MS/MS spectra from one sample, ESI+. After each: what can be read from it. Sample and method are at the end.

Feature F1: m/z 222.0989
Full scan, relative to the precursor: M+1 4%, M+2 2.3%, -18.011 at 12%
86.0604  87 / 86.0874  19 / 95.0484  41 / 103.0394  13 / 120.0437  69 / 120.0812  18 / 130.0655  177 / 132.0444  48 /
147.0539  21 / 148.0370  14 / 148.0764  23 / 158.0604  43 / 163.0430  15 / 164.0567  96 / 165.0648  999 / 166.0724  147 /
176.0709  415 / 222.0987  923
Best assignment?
Ion formula probably C9H12N5O2+. Likely class: Pteridines and derivatives. (p = 0.73). Elutes at 312 s.
Chance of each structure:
  Isosepiapterin, CCC(=O)C1=Nc2c([nH]c(N)nc2=O)NC1 as [M+H]+: 0.30
  Dihydrobiopterin, CC(O)C(O)C1=Nc2c([nH]c(N)nc2=O)NC1 as [M+H-H2O]+: 0.12
  not listed: 0.58

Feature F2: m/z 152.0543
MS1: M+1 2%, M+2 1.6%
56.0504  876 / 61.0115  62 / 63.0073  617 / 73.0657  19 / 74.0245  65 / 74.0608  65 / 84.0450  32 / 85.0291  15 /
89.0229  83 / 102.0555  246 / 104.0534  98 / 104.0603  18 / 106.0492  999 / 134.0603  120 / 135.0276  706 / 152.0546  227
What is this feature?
Precursor loses NH3 to 135.0276, CH2O2 to 106.0492. By mass alone: 102.0555 C4H8NO2+, 89.0229 C3H5O3+, 74.0608 C3H8NO+, 74.0245 C2H4NO2+. No confident formula. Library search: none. Elutes at 496 s.

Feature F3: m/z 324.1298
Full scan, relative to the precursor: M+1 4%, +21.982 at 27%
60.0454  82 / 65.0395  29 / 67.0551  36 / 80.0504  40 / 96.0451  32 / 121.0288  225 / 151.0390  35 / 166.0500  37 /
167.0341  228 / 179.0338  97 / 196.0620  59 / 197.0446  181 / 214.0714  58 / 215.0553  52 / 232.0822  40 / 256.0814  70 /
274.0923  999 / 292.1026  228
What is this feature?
Precursor loses CH4O to 292.1026. Tentatively COC1(C(=O)O)CC(O)C(NC(C)=O)C(C(O)C(O)CO)O1 or a related isomer (C12H21NO9, [M+H]+). Likely class: Organooxygen compounds. (p = 0.51). Elutes at 468 s.
Chance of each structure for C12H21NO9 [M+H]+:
  COC1(C(=O)O)CC(O)C(NC(C)=O)C(C(O)C(O)CO)O1: 0.39
  COC(CO)C(O)C1OC(O)(C(=O)O)CC(O)C1NC(C)=O: 0.09
  COCC(O)C(O)C1OC(O)(C(=O)O)CC(O)C1NC(C)=O: 0.04
  not listed: 0.48

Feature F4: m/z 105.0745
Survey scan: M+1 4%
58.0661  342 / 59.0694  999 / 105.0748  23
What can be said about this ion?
Precursor loses CH2O2 to 59.0694. Ion formula probably C4H10NO2+. What was isolated is the M+1 isotope of that ion. Elutes at 614 s.

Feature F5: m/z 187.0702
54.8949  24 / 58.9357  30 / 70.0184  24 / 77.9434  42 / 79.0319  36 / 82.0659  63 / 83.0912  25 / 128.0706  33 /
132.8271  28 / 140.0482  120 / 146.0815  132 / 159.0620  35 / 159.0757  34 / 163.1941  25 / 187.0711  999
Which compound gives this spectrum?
By mass alone: 82.0659 C5H8N+. No confident formula. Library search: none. The spectrum may be mixed. Elutes at 660 s.

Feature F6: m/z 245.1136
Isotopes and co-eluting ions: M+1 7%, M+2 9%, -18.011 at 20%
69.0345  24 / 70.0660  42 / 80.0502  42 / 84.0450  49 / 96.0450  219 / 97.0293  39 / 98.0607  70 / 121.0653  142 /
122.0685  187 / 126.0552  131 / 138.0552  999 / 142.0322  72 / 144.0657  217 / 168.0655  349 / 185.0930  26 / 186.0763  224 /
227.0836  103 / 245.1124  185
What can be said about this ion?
Ion formula probably C10H17N2O5+. (p = 0.82). Elutes at 365 s.
Chance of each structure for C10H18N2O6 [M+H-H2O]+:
  CC(=O)NC1OC(CO)C(O)C(O)C1NC(C)=O: 0.21
  not listed: 0.79

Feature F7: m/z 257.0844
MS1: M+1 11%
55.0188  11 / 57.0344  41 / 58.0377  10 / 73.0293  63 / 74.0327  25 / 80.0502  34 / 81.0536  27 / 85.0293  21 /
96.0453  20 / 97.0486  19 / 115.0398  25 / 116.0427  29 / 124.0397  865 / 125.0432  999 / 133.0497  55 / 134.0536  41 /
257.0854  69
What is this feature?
Precursor loses C5H8O4 to 125.0432. Ion formula probably C11H14NO6+. What was isolated is the M+1 isotope of that ion. Elutes at 614 s.

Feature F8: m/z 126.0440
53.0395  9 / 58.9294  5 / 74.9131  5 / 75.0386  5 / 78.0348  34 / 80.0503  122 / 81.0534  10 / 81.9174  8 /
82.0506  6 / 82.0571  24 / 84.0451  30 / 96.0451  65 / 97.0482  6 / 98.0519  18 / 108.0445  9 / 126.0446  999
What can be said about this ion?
By mass alone: 96.0451 C5H6NO+, 84.0451 C4H6NO+, 80.0503 C5H6N+, 78.0348 C5H4N+, 53.0395 C4H5+. No confident formula. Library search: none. Elutes at 332 s.

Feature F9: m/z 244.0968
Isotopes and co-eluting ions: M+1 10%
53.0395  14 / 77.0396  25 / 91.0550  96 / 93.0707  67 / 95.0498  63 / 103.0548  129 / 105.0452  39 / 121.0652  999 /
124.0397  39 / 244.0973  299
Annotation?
Tentatively pantothenic acid, CC(C)(CO)C(O)C(=O)NCCC(=O)O (C9H17NO5, [M+Na]+). What was isolated is the M+2 isotope of that ion. (p = 0.57). Elutes at 366 s.

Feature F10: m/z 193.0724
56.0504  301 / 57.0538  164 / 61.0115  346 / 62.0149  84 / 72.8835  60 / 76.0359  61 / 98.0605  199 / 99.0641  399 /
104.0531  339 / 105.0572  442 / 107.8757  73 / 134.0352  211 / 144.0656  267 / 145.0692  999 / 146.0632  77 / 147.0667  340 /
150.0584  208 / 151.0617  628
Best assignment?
Precursor loses C2H2O to 151.0617, CH2O2 to 147.0667, CH4S to 145.0692. Composition C7H14NO3S+; not identified further. What was isolated is the M+1 isotope of that ion. Elutes at 277 s.

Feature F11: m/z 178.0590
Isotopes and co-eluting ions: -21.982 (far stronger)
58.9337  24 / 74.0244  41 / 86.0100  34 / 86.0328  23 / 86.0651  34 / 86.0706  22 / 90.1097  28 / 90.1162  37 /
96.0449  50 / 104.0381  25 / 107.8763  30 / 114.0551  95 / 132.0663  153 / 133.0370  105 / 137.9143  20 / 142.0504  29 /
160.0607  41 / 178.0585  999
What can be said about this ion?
Precursor loses CH3NO to 133.0370. Ion formula probably C6H9N3NaO2+. This ion alone may not settle the call. Elutes at 660 s.

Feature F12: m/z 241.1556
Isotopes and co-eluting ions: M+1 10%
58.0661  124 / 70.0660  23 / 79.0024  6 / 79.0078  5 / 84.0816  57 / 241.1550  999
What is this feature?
Composition C12H21N2O3+; not identified further. (p = 0.99). Elutes at 457 s.
Chance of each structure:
  N,N-dimethyl-prolyl-proline, C[N+]1(C)CCCC1C(=O)N1CCCC1C(=O)O as [M]+: 0.30
  CN(C)CC1(C(=O)N2CCCC2C(=O)O)CC1 as [M+H]+ (in silico): 0.03
  CN(C)CCC=CC(=O)N1CCCC1C(=O)O as [M+H]+ (in silico): 0.03
  not listed: 0.64

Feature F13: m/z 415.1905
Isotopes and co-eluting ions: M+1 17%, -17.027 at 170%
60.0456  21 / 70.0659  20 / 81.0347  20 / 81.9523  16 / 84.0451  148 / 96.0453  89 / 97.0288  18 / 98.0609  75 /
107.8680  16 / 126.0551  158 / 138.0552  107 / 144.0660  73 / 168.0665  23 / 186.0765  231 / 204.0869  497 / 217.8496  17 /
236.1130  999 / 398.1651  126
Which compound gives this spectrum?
Precursor loses NH3 to 398.1651. Likely formula C15H27NO11 ([M+NH4]+, ion C15H31N2O11+). This ion alone may not settle the call. (p = 0.80). Elutes at 517 s.

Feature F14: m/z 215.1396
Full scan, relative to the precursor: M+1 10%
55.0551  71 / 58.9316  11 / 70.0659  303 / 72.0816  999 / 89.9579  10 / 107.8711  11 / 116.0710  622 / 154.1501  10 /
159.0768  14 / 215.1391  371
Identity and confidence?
Tentatively Valylproline, CC(C)C(N)C(=O)N1CCCC1C(=O)O or a related isomer (C10H18N2O3, [M+H]+). Likely class: Carboxylic acids and derivatives. (p = 0.55). Elutes at 419 s.
Chance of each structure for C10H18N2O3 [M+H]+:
  Valylproline, CC(C)C(N)C(=O)N1CCCC1C(=O)O: 0.38
  not listed: 0.62

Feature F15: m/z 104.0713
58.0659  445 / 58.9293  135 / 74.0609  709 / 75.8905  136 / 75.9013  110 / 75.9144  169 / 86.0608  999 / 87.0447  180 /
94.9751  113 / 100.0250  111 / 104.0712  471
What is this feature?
Precursor loses NH3 to 87.0447, H2O to 86.0608, CH2O to 74.0609, CH2O2 to 58.0659. Ion formula probably C4H10NO2+. (p = 0.81). Elutes at 432 s.

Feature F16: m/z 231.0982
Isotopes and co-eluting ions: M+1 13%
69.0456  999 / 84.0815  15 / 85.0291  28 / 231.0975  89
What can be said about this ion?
Precursor loses C6H10O5 to 69.0456. Tentatively 2-(hydroxymethyl)-6-imidazol-1-yloxane-3,4,5-triol, OCC1OC(n2ccnc2)C(O)C(O)C1O (C9H14N2O5, [M+H]+). (p = 0.52). Elutes at 501 s.
Chance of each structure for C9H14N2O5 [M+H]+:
  2-(hydroxymethyl)-6-imidazol-1-yloxane-3,4,5-triol, OCC1OC(n2ccnc2)C(O)C(O)C1O: 0.52
  not listed: 0.48

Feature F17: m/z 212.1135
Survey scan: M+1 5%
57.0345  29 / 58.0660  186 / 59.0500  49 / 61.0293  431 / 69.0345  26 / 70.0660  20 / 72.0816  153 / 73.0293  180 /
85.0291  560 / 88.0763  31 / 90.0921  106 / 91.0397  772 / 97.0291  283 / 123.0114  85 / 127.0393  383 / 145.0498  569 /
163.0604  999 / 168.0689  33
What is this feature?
Tentatively Methyl beta-galactoside, COC1OC(CO)C(O)C(O)C1O or a related isomer (C7H14O6, [M+NH4]+). Likely class: Organooxygen compounds. (p = 0.68). Elutes at 478 s.
Chance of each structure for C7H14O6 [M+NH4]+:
  Methyl beta-galactoside, COC1OC(CO)C(O)C(O)C1O: 0.68
  not listed: 0.32

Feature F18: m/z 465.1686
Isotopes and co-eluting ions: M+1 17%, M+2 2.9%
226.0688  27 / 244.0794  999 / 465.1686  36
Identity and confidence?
Ion formula probably C16H30N2NaO12+. (p = 0.81). Elutes at 589 s.

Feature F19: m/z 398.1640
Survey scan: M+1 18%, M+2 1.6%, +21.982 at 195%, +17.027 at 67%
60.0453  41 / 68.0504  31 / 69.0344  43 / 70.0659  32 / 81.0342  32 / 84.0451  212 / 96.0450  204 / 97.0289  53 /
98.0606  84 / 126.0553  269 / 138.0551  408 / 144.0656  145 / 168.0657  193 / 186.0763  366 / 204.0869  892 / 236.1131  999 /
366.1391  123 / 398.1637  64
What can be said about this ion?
Precursor loses CH4O to 366.1391. Fragments: 236.1131 C9H18NO6+, 204.0869 C8H14NO5+, 186.0763 C8H12NO4+, 138.0551 C7H8NO2+, 126.0553 C6H8NO2+, 84.0451 C4H6NO+. Tentatively COC1C(O)C(CO)OC(OC2C(O)C(CO)OC(O)C2NC(C)=O)C1O or a related isomer (C15H27NO11, [M+H]+). Likely class: Organooxygen compounds. (p = 0.52). Elutes at 508 s.

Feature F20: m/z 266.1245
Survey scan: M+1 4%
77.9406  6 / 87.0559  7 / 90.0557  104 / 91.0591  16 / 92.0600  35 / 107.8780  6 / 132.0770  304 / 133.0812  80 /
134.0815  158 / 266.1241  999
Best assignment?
Precursor loses C5H8O4 to 134.0815. Ion formula probably C9H18N3O6+. What was isolated is the M+2 isotope of that ion. (p = 0.53). Elutes at 669 s.

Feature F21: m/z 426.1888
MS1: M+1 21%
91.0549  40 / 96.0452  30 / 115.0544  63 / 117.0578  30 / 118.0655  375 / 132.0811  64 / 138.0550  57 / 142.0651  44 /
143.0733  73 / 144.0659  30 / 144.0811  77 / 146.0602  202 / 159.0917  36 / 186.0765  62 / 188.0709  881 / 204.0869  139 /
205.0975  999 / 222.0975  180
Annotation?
By mass alone: 144.0811 C10H10N+, 132.0811 C9H10N+, 118.0655 C8H8N+, 115.0544 C9H7+. Candidate ion formulas, none certain: C19H28N3O8+ 0.17. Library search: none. Elutes at 505 s.

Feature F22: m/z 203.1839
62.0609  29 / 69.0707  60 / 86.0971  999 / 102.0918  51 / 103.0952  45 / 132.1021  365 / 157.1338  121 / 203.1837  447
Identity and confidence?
Tentatively 4-Hydroxy-1-(2-hydroxyethyl)-2,2,6,6-tetramethylpiperidine, CC1(C)CC(O)CC(C)(C)N1CCO (C11H23NO2, [M+H]+). What was isolated is the M+1 isotope of that ion. (p = 0.57) The spectrum may be mixed. Elutes at 307 s.

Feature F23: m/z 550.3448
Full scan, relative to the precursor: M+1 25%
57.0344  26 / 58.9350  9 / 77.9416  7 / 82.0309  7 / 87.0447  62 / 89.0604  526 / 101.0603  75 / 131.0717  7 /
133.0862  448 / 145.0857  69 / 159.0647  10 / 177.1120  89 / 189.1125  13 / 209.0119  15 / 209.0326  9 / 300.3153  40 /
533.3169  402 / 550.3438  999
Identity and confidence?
Precursor loses NH3 to 533.3169. Peaks explained: 533.3169 C23H49O13+, 133.0862 C6H13O3+, 89.0604 C4H9O2+. Ion formula probably C23H52NO13+. (p = 0.68). Elutes at 208 s.
Chance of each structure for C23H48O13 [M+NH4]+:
  OCCOCCOCCOCCOCCOCC(O)COCCOCCOCCOCCOCCO (in silico): 0.05
  OCCOCCOCCOCCOCCOCCOCCOCCOCCOCCOCC(O)CO (in silico): 0.04
  OCCOCCOCCOCCOCCOCCOCC(O)COCCOCCOCCOCCO (in silico): 0.03
  not listed: 0.88

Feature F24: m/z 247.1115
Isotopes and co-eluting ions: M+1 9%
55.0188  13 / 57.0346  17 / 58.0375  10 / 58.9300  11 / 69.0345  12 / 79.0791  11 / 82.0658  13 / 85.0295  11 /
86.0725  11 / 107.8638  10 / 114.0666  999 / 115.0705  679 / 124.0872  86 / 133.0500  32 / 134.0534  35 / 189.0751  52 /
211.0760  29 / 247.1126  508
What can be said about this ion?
Likely formula C9H15N3O5 ([M+H]+, ion C9H16N3O5+). What was isolated is the M+1 isotope of that ion. (p = 0.82). Elutes at 510 s.

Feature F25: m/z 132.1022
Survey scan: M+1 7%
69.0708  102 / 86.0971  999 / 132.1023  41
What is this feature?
Precursor loses CH2O2 to 86.0971. Tentatively Isoleucine, CCC(C)C(N)C(=O)O or a related isomer (C6H13NO2, [M+H]+). Likely class: Carboxylic acids and derivatives. (p = 0.53). Elutes at 489 s.
Chance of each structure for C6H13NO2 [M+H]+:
  Isoleucine, CCC(C)C(N)C(=O)O: 0.26
  Leucine, CC(C)CC(N)C(=O)O: 0.09
  Norleucine, CCCCC(N)C(=O)O: 0.03
  not listed: 0.62

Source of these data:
Source: Homo sapiens
MS platform: Thermo Q Exactive HF hybrid Orbitrap
Time: infancy
Clinical group: not peanut allergic (tolerant)
Material: feces
Run details: chromatography: HILIC; SeQuant ZIC-pHILIC (150 x 2.1 mm,5um); allergic infant: Tolerant infant
Dataset: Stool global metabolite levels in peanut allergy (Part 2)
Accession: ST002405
